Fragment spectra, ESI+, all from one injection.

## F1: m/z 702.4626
strong (>30%): 133.084 177.115 199.169 [C12H23O2+] 702.461 [precursor]
medium (5-30%): 85.101 [C6H13+] 89.059 [C4H9O2+] 101.059 [C5H9O2+] 131.082 132.091 175.093 188.109 190.118 199.129 200.177 217.141 227.201 [C14H27O2+] 235.801 287.179 [C22H23+] 300.858 329.242 363.196 [C24H27O3+] 507.299 605.426 [C32H61O10+ (CH7NO4 lost)] 606.423 [C31H60NO10+ (C2H8O4 lost)] 639.321 698.932 699.359 699.912
Interpretation: Tentative composition C33H68NO14+. tR 6.0 min.

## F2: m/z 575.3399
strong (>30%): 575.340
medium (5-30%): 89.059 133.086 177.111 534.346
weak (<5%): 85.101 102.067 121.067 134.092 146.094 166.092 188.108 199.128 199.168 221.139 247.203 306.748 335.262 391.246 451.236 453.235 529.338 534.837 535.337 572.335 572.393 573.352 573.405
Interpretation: Tentative composition C29H51O11+. A better scan would help confirm this. tR 6.1 min.

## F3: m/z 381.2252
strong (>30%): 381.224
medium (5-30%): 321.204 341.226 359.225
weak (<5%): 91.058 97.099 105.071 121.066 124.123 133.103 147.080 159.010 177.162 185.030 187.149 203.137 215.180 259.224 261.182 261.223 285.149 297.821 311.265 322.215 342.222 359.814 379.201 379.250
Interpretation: Tentative composition C19H34NaO6+. A better scan would help confirm this. tR 6.1 min.

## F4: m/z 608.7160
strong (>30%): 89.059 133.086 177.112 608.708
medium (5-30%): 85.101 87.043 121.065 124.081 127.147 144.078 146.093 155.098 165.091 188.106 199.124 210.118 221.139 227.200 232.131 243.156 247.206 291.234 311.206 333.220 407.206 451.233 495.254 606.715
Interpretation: Low-mass fragments fit 127.147 C9H19+, 121.065 C8H9O+, 89.059 C4H9O2+, 87.043 C4H7O2+, 85.101 C6H13+. Often a marker: 89.059 (polyethylene glycol unit); isomers are possible. tR 6.1 min.

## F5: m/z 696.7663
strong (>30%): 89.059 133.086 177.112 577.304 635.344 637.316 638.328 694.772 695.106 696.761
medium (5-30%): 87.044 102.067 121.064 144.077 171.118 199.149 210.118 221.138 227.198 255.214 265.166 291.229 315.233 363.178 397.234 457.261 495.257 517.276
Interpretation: Low-mass fragments fit 89.059 C4H9O2+, 87.044 C4H7O2+. Often a marker: 89.059 (polyethylene glycol unit); isomers are possible. tR 6.1 min.

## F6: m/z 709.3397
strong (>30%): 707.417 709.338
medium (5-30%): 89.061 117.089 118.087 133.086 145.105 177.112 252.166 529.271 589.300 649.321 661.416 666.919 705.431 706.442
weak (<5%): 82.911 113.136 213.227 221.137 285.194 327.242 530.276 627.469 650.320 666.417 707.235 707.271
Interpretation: Tentative composition C34H54NaO14+. A better scan would help confirm this. tR 6.0 min.

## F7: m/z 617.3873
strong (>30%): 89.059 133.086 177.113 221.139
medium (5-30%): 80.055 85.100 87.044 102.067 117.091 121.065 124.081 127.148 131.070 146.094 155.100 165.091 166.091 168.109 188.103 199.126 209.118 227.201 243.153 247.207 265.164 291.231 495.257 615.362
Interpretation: Low-mass fragments fit 131.070 C6H11O3+, 127.148 C9H19+, 117.091 C6H13O2+, 89.059 C4H9O2+, 87.044 C4H7O2+, 85.100 C6H13+. Often a marker: 89.059 (polyethylene glycol unit); isomers are possible. tR 6.1 min.

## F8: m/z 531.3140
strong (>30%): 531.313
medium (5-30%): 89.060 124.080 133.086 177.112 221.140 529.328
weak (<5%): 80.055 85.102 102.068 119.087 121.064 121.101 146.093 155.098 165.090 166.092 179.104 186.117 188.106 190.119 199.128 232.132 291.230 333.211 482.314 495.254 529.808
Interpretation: Low-mass fragments fit 121.101 C9H13+, 89.060 C4H9O2+. Often a marker: 89.060 (polyethylene glycol unit); isomers are possible. tR 6.1 min.

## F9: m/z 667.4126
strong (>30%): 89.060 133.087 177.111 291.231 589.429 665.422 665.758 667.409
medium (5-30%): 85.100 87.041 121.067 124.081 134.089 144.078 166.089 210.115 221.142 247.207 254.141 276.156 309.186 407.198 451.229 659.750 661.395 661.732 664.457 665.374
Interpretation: Low-mass fragments fit 89.060 C4H9O2+. Often a marker: 89.060 (polyethylene glycol unit); isomers are possible. tR 6.1 min.

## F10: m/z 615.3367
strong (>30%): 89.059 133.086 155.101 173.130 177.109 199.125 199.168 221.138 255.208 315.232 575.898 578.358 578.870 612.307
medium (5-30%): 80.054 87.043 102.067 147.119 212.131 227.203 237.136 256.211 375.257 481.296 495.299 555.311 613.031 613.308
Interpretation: Tentative composition C31H51O12+. A better scan would help confirm this. tR 6.1 min.

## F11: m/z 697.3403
strong (>30%): 697.341 [precursor]
medium (5-30%): 133.086 457.254 [C25H38NaO6+] 577.301 637.320 695.361
weak (<5%): 89.060 [C4H9O2+] 147.117 [C11H15+] 157.101 [C12H13+] 166.089 171.116 [C13H15+] 173.133 [C13H17+] 177.112 199.128 199.149 199.170 [C12H23O2+] 221.139 [C10H21O5+] 255.210 [C19H27+] 291.229 [C17H32NaO2+] 397.233 [C23H34NaO4+] 517.277 [C27H42NaO8+] 518.290 575.315 [C30H48NaO9+] 578.303 635.346 636.345 638.323 695.106
Interpretation: Tentative composition C33H54NaO14+. A better scan would help confirm this. tR 6.1 min.

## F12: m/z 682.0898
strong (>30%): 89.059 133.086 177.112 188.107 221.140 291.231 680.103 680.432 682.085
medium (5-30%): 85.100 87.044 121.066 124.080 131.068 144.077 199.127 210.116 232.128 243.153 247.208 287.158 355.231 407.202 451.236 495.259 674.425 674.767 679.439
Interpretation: Low-mass fragments fit 89.059 C4H9O2+, 87.044 C4H7O2+, 85.100 C6H13+. Often a marker: 89.059 (polyethylene glycol unit); isomers are possible. tR 6.1 min.

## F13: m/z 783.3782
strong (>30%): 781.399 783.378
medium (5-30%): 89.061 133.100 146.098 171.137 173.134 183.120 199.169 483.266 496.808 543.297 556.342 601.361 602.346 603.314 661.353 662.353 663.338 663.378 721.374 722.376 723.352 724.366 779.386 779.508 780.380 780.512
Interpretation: Mass differences fit C2H4O2 to 723.352. tR 6.0 min.

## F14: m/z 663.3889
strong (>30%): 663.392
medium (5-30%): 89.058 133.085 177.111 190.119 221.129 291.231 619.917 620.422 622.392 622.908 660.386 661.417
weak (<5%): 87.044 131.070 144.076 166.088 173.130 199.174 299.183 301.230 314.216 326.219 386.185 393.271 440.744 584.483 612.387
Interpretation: Low-mass fragments fit 89.058 C4H9O2+, 87.044 C4H7O2+. Often a marker: 89.058 (polyethylene glycol unit); isomers are possible. tR 6.0 min.

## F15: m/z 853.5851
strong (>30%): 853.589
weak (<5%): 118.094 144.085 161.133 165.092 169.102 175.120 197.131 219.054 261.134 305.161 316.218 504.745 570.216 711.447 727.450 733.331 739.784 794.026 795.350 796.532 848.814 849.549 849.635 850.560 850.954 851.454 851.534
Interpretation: Tentative composition C42H86NaO15+. Another ion of the same compound would help confirm this. tR 6.1 min.

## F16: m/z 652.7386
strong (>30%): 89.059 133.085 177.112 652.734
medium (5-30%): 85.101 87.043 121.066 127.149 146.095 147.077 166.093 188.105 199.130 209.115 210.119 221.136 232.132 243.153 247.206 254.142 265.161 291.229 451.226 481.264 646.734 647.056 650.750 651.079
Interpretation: Low-mass fragments fit 127.149 C9H19+, 89.059 C4H9O2+, 85.101 C6H13+. Often a marker: 89.059 (polyethylene glycol unit); isomers are possible. tR 6.1 min.

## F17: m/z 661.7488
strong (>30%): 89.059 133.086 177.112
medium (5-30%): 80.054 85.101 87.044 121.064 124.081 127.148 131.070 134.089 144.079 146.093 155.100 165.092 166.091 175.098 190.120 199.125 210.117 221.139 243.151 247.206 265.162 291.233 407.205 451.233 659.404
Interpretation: Low-mass fragments fit 127.148 C9H19+, 89.059 C4H9O2+, 87.044 C4H7O2+, 85.101 C6H13+. Often a marker: 89.059 (polyethylene glycol unit); isomers are possible. tR 6.1 min.

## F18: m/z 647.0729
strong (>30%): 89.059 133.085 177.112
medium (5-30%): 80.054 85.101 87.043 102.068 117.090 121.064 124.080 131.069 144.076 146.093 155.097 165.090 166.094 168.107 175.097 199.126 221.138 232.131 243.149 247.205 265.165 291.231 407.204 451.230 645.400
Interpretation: Low-mass fragments fit 144.076 C5H10N3O2+, 89.059 C4H9O2+, 87.043 C4H7O2+, 85.101 C6H13+. Often a marker: 89.059 (polyethylene glycol unit); isomers are possible. tR 6.1 min.

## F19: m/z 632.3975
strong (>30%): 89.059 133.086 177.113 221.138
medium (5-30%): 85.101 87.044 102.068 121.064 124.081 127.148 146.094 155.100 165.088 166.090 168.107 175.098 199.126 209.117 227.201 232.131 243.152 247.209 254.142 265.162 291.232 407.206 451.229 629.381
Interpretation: Low-mass fragments fit 127.148 C9H19+, 89.059 C4H9O2+, 87.044 C4H7O2+, 85.101 C6H13+. Often a marker: 89.059 (polyethylene glycol unit); isomers are possible. tR 6.1 min.

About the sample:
Species: Homo sapiens
Acquired on: maXis
Preparation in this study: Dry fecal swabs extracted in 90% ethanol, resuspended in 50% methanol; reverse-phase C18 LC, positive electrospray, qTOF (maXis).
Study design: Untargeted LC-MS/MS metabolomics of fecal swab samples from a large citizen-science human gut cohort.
Material: feces
Extract: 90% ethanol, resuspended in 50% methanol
Title: AmericanGut3K dataset
Accession: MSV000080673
